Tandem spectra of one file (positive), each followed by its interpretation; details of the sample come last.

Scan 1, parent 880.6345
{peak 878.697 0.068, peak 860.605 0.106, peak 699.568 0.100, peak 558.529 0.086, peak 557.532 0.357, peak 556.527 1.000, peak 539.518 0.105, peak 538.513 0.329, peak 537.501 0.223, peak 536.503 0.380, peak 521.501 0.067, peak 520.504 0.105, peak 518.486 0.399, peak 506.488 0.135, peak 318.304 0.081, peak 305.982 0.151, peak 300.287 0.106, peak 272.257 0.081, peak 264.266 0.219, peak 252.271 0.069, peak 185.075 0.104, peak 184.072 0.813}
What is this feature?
Losses from the precursor: C12H20O10 to 556.527. Retention time: 633 s.

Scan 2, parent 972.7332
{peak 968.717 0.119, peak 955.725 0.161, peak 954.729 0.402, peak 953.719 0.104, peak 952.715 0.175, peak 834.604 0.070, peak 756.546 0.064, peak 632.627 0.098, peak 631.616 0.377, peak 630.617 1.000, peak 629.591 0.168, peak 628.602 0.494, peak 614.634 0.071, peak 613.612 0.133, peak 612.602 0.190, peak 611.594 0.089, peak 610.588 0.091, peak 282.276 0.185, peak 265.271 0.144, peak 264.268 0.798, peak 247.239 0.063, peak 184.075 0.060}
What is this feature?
Probably Hex2Cer 42:2;O2, C54H101NO13, as [M+H]+. Retention time: 636 s.
Assigned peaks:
264.268: C18H34N+
610.588: C42H76NO+
611.594: C39H79O4+
613.612: C39H81O4+
628.602: C42H78NO2+
630.617: C42H80NO2+
756.546: C38H78NO13+
955.725: C54H101NO12+•

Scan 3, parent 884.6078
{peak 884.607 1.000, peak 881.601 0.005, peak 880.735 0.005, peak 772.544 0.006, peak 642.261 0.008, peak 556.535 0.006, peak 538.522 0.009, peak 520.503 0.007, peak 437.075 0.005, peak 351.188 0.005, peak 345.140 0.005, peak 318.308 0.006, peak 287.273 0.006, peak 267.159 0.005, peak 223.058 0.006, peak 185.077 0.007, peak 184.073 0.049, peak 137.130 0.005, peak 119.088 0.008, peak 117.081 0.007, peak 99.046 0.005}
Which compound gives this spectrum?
Ion formula probably C50H88NNaO8P+. This ion alone may not settle the call. Retention time: 640 s.
Assigned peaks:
223.058: C11H11O5+
267.159: C15H23O4+
287.273: C21H35+
520.503: C32H67NNaO2+
884.607: C50H88NNaO8P+ precursor

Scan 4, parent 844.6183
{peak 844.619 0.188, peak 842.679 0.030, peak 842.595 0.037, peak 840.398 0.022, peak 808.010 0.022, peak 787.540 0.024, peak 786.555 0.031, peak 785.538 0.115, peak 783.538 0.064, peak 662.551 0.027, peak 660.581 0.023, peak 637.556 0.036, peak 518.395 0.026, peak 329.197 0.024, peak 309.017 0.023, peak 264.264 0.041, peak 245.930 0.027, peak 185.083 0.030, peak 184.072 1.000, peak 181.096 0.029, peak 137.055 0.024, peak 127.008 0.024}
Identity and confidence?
Probably PC O-42:8, C50H86NO7P, as [M+H]+. Retention time: 641 s.

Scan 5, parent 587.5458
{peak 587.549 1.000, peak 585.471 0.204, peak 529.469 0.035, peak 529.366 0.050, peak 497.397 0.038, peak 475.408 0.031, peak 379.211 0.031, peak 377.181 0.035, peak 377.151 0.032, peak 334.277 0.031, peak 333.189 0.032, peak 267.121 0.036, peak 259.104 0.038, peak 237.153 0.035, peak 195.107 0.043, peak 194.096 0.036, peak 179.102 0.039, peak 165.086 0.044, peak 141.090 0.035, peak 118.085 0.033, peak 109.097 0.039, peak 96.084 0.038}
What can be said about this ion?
Ion formula probably C36H72N2NaO2+. This ion alone may not settle the call. Retention time: 641 s.

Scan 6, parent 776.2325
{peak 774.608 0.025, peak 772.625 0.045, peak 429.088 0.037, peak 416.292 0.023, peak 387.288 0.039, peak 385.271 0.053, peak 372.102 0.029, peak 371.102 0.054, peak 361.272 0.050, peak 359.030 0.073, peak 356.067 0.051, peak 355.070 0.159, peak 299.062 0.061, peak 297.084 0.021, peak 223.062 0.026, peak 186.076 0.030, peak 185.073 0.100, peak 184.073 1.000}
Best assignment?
Likely siloxane background ion. Retention time: 644 s.

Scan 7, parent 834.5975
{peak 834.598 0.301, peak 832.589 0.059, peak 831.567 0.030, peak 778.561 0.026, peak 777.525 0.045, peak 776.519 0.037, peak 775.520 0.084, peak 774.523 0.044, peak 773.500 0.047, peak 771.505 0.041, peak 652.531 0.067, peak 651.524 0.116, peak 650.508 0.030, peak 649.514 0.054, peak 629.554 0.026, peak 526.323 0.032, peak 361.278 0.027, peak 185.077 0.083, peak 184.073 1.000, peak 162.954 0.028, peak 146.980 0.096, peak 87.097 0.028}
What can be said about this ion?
Probably PC 40:6, C48H84NO8P, as [M+H]+. Retention time: 644 s.
Assigned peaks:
652.531: C42H70NO4+
834.598: C48H85NO8P+ precursor

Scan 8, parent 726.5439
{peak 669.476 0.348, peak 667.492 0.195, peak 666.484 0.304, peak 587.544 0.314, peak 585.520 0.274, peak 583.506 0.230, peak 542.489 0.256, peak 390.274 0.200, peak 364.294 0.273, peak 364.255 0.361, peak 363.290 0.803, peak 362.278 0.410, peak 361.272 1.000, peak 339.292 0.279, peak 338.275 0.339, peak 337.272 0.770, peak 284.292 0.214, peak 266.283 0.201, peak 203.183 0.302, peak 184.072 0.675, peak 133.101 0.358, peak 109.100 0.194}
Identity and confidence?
Ion formula probably C41H77NO7P+. Class: Glycerophospholipids. Retention time: 648 s.
Assigned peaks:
133.101: C10H13+
266.283: C18H36N+
337.272: C21H37O3+
339.292: C24H37N+•
361.272: C23H37O3+
363.290: C23H39O3+
390.274: C20H41NO4P+
583.506: C39H67O3+
585.520: C39H69O3+
666.484: C38H69NO6P+ (loss of C3H8O)
667.492: C38H70NO6P+•

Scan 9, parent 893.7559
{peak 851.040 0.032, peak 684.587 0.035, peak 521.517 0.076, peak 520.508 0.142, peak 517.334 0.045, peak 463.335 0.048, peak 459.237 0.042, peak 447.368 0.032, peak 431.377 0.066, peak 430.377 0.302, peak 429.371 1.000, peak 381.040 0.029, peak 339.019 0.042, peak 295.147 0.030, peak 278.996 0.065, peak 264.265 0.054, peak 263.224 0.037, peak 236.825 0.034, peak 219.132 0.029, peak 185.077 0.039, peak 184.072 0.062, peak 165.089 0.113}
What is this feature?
Composition C58H101O6+; not identified further. This scan alone may not settle the call. Retention time: 652 s.
Assigned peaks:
429.371: C29H49O2+
463.335: C35H43+

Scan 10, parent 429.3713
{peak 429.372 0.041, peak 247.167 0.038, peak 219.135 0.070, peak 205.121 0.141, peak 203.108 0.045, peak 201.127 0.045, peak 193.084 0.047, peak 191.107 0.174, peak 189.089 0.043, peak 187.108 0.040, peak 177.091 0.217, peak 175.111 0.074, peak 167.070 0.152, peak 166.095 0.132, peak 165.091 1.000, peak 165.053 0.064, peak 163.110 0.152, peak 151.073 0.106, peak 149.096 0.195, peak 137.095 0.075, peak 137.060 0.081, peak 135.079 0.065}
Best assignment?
Composition C29H49O2+; not identified further. This scan alone may not settle the call. Retention time: 662 s.
Assigned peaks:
135.079: C9H11O+
137.060: C8H9O2+
137.095: C9H13O+
149.096: C10H13O+
163.110: C11H15O+
165.091: C10H13O2+
175.111: C12H15O+
177.091: C11H13O2+
191.107: C12H15O2+
201.127: C14H17O+
429.372: C29H49O2+ precursor

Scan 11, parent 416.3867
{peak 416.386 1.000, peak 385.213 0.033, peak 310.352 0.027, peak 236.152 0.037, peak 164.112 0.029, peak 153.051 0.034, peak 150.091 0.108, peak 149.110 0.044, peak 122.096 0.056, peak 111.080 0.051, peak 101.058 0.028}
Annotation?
Ion formula probably C28H50NO+. Retention time: 662 s.

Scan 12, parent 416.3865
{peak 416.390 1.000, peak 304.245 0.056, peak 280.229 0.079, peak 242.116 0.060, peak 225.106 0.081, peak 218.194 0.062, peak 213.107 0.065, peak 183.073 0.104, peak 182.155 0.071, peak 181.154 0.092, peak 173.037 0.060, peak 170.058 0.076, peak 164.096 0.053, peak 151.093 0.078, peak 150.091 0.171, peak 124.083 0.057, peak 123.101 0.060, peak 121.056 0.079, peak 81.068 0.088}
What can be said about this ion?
Ion formula probably C28H50NO+. This scan alone may not settle the call. Retention time: 664 s.

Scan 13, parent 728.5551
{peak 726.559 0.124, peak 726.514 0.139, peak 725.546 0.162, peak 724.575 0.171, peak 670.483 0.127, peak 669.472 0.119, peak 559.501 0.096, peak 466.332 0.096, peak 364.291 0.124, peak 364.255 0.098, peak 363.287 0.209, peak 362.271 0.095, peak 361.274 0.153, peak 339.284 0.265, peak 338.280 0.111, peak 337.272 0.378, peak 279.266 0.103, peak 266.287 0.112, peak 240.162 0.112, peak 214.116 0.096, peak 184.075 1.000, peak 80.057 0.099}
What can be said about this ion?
Composition C41H79NO7P+; not identified further. This scan alone may not settle the call. Retention time: 668 s.
Assigned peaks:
279.266: C19H35O+
337.272: C21H37O3+
338.280: C17H41NO3P+
361.274: C23H37O3+
363.287: C23H39O3+

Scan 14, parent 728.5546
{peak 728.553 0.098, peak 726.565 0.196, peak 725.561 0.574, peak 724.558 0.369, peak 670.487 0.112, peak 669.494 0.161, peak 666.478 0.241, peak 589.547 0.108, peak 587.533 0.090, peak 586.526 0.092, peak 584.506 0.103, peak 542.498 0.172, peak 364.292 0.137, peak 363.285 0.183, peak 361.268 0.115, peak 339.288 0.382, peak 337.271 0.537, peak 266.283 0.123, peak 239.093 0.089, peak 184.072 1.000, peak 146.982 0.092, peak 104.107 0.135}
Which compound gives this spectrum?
Composition C41H79NO7P+; not identified further. This scan alone may not settle the call. Retention time: 671 s.

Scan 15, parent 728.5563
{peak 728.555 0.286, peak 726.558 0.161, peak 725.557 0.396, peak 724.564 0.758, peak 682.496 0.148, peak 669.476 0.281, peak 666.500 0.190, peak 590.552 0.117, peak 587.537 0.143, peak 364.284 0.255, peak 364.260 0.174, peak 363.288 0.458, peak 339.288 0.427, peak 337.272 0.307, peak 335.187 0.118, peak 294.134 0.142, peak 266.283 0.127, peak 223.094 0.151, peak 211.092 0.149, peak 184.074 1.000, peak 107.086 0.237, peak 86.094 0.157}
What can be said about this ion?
Ion formula probably C41H79NO7P+. Retention time: 672 s.

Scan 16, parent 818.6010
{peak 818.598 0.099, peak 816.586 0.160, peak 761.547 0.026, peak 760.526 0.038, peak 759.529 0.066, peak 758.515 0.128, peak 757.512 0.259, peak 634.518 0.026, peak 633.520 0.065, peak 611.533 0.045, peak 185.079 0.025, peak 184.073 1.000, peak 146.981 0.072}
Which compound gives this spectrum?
Ion formula probably C48H85NO7P+. This scan alone may not settle the call. Retention time: 673 s.
Assigned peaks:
759.529: C45H76O7P+ (loss of C3H9N)
818.598: C48H85NO7P+ precursor

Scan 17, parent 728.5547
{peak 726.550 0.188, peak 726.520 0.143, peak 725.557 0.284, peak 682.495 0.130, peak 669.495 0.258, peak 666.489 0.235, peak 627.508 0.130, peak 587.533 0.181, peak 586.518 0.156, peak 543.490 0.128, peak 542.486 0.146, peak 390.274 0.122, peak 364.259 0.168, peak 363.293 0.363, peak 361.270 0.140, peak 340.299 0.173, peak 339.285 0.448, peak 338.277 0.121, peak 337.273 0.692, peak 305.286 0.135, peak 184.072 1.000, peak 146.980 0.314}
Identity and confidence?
Composition C41H79NO7P+; not identified further. This scan alone may not settle the call. Retention time: 675 s.

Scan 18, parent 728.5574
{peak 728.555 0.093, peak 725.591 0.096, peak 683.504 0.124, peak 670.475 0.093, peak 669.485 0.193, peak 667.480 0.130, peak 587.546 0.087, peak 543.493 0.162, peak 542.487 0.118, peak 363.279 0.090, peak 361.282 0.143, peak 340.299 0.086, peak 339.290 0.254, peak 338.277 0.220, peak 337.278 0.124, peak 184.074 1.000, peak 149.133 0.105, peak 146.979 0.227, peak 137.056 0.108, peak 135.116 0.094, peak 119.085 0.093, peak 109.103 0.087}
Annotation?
Ion formula probably C41H79NO7P+. Class: Glycerophospholipids. Retention time: 678 s.
Assigned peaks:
119.085: C9H11+
135.116: C10H15+
149.133: C11H17+
339.290: C24H37N+•
340.299: C24H38N+
543.493: C40H63+
669.485: C38H70O7P+ (loss of C3H9N)
728.555: C41H79NO7P+ precursor

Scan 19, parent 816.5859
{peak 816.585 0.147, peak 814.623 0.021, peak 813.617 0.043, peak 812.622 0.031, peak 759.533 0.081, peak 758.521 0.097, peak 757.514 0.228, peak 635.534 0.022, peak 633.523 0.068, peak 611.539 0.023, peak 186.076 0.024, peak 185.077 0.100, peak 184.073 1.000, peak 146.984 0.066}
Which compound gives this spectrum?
Ion formula probably C46H84NNaO7P+. Class: Glycerophospholipids. Retention time: 679 s.
Assigned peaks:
146.984: C4H4O4P+
633.523: C43H69O3+
757.514: C43H75NaO7P+ (loss of C3H9N)

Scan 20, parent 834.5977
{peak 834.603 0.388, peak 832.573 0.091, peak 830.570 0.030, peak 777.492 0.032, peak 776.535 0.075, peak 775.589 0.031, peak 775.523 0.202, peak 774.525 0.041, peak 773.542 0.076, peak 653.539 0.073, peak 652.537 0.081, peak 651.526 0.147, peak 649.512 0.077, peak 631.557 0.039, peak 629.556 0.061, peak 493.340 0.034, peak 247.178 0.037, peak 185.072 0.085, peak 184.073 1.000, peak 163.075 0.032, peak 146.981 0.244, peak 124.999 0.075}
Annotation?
Probably PC 40:6, C48H84NO8P, as [M+H]+. Retention time: 679 s.
Assigned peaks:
124.999: C2H6O4P+
649.512: C36H74O7P+
773.542: C46H78O7P+ (loss of C2H7NO)
775.523: C45H76O8P+ (loss of C3H9N)
834.603: C48H85NO8P+ precursor

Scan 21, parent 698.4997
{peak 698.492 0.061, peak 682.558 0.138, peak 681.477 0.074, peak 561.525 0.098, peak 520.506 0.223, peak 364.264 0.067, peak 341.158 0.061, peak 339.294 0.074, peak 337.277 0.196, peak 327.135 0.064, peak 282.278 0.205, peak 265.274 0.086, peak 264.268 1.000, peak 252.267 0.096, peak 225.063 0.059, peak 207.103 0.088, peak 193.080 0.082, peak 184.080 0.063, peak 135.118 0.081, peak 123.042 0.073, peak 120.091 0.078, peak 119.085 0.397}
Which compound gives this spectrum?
Ion formula probably C42H68NO7+. This scan alone may not settle the call. Retention time: 679 s.
Assigned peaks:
119.085: C9H11+
252.267: C17H34N+
264.268: C18H34N+
282.278: C18H36NO+
337.277: C24H35N+•
341.158: C17H25O7+
698.492: C42H68NO7+ precursor

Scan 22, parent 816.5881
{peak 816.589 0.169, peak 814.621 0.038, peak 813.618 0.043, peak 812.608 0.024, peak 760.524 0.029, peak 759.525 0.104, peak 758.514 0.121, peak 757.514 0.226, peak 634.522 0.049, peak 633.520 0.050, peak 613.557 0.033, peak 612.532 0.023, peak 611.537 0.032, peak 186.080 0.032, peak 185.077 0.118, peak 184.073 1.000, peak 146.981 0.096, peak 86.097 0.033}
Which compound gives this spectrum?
Ion formula probably C46H84NNaO7P+. Class: Glycerophospholipids. Retention time: 680 s.
Assigned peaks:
146.981: C2H5NaO4P+
757.514: C43H75NaO7P+ (loss of C3H9N)
759.525: C43H77NaO7P+ (loss of C3H7N)
816.589: C46H84NNaO7P+ precursor

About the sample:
Species: Homo sapiens
Mass spectrometer: maXis
Study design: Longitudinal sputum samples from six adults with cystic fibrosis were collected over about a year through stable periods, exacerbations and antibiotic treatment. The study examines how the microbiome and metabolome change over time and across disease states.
Sample: clinical group: cystic fibrosis; extract: ethyl acetate and methanol; method: Bruker maXis Impact II, C18 reversed-phase LC-MS/MS; material: sputum
Dataset: Longitudinal CF Sputum Samples
Repository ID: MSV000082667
